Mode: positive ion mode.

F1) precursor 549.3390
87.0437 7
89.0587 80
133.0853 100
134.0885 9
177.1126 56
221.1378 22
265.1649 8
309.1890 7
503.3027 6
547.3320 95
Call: Low-mass fragments fit 133.0853 C6H13O3+, 87.0437 C4H7O2+. Often a marker: 133.0853 (polyethylene glycol unit); isomers are possible. No formula scored well. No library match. Observed at 2.9 min.

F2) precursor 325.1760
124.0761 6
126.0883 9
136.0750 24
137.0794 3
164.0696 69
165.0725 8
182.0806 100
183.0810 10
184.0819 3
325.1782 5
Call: Ion C16H25N2O5+, likely [M+H]+ of C16H24N2O5; structure open. This scan alone may not settle the call. Observed at 2.8 min.
Fragment ions: 124.0761 = C7H10NO+; 136.0750 = C8H10NO+ (C8H15NO4 lost); 164.0696 = C9H10NO2+ (C7H15NO3 lost); 182.0806 = C9H12NO3+ (C7H13NO2 lost); 325.1782 = C16H25N2O5+ precursor

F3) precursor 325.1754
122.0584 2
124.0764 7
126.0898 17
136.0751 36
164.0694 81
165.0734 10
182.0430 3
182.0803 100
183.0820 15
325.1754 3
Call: Ion C16H25N2O5+, likely [M+H]+ of C16H24N2O5; structure open. This scan alone may not settle the call. Observed at 2.8 min.
Fragment ions: 136.0751 = C8H10NO+ (C8H15NO4 lost); 164.0694 = C9H10NO2+ (C7H15NO3 lost); 182.0803 = C9H12NO3+ (C7H13NO2 lost); 325.1754 = C16H25N2O5+ precursor

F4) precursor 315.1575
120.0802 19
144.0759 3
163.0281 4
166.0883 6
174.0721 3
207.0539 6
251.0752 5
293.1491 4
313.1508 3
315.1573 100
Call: Low-mass fragments fit 144.0759 C5H10N3O2+, 120.0802 C8H10N+. Often a marker: 120.0802 (phenylalanine immonium); isomers are possible. No formula scored well. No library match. Observed at 3.0 min.

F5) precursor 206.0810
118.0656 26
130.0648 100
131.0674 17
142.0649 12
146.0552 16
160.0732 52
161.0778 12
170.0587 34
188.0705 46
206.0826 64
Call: Precursor loses H2O to 188.0705, 2 H2O to 170.0587, CH2O2 + H2O to 142.0649. Low-mass fragments fit 142.0649 C10H8N+, 130.0648 C9H8N+. Often a marker: 130.0648 (indole methylene); isomers are possible. No formula scored well. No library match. Observed at 2.8 min.

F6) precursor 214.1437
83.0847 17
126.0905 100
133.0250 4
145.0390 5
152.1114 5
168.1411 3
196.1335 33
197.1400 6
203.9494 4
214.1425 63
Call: Ion C11H20NO3+, likely [M+H]+ of C11H19NO3; structure open. This scan alone may not settle the call. Observed at 2.8 min.
Fragment ions: 83.0847 = C6H11+ (C5H9NO3 lost); 126.0905 = C7H12NO+ (C4H8O2 lost); 214.1425 = C11H20NO3+ precursor

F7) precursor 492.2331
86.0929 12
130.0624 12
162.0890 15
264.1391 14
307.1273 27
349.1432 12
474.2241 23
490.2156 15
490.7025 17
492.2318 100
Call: No formula scored well. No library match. Observed at 3.0 min.

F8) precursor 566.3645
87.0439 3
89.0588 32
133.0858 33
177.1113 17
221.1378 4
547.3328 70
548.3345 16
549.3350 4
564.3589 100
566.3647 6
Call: Low-mass fragments fit 133.0858 C6H13O3+, 89.0588 C4H9O2+. Often a marker: 133.0858 (polyethylene glycol unit), 89.0588 (polyethylene glycol unit); isomers are possible. No formula scored well. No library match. Observed at 2.9 min.

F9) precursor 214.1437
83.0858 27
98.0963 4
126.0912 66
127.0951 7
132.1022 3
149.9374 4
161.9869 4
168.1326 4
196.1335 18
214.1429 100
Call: Ion formula C11H20NO3+; adduct and structure open. This scan alone may not settle the call. Observed at 2.7 min.
Fragment ions: 83.0858 = C6H11+ (C5H9NO3 lost); 98.0963 = C6H12N+ (C5H8O3 lost); 126.0912 = C7H12NO+ (C4H8O2 lost); 132.1022 = C6H14NO2+ (C5H6O lost); 214.1429 = C11H20NO3+ precursor

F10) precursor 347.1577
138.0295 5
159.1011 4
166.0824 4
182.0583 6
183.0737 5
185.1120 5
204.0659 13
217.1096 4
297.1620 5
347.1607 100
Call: Low-mass fragments fit 159.1011 C8H15O3+, 138.0295 C5H4N3O2+. No formula scored well. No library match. Observed at 3.0 min.

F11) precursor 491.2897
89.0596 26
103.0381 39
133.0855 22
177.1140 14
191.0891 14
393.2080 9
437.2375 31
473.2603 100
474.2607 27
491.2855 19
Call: Low-mass fragments fit 133.0855 C6H13O3+, 103.0381 C4H7O3+, 89.0596 C4H9O2+. Often a marker: 133.0855 (polyethylene glycol unit), 89.0596 (polyethylene glycol unit); isomers are possible. No formula scored well. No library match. Observed at 2.8 min.

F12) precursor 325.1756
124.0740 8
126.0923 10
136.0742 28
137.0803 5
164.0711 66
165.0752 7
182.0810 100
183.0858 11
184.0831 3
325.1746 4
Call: Ion C16H25N2O5+, likely [M+H]+ of C16H24N2O5; structure open. This scan alone may not settle the call. Observed at 2.8 min.
Fragment ions: 136.0742 = C8H10NO+ (C8H15NO4 lost); 182.0810 = C9H12NO3+ (C7H13NO2 lost); 325.1746 = C16H25N2O5+ precursor

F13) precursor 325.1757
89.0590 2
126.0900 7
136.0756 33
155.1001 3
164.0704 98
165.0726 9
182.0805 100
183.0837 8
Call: Best ion formula, uncertain: C16H25N2O5+. This ion alone may not settle the call. Observed at 3.1 min.
Fragment ions: 126.0900 = C7H12NO+ (C9H13NO4 lost); 136.0756 = C8H10NO+ (C8H15NO4 lost); 164.0704 = C9H10NO2+ (C7H15NO3 lost); 182.0805 = C9H12NO3+ (C7H13NO2 lost)

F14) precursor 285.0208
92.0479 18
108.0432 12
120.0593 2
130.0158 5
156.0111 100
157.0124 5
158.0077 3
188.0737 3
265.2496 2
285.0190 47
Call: Tentatively Sulfaclozine, Nc1ccc(S(=O)(=O)Nc2cncc(Cl)n2)cc1 or a related isomer (C10H9ClN4O2S, [M+H]+). Likely class: Benzene and substituted derivatives. This scan alone may not settle the call. Observed at 2.8 min.
Chance of each structure for C10H9ClN4O2S [M+H]+: Sulfachloropyridazine, Nc1ccc(S(=O)(=O)Nc2ccc(Cl)nn2)cc1, p=30%; Sulfaclozine, Nc1ccc(S(=O)(=O)Nc2cncc(Cl)n2)cc1, p=30%; not listed, p=40%
Fragment ions: 108.0432 = C6H6NO+ (C4H4ClN3OS lost); 130.0158 = C4H5ClN3+ (C6H5NO2S lost); 156.0111 = C6H6NO2S+ (C4H4ClN3 lost); 285.0190 = C10H10ClN4O2S+ precursor

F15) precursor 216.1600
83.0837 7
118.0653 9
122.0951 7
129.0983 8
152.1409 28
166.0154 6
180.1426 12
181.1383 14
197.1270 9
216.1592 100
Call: Ion formula C11H22NO3+; adduct and structure open. This scan alone may not settle the call. Observed at 2.7 min.

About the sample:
Organism or sample type: Homo sapiens
Instrument: maXis impact HD
Material: stool (fecal swab)
Extract: 90% ethanol-water
Method: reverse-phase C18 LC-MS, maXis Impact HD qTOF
Dataset: American Gut Phase 1 - Metabolomics
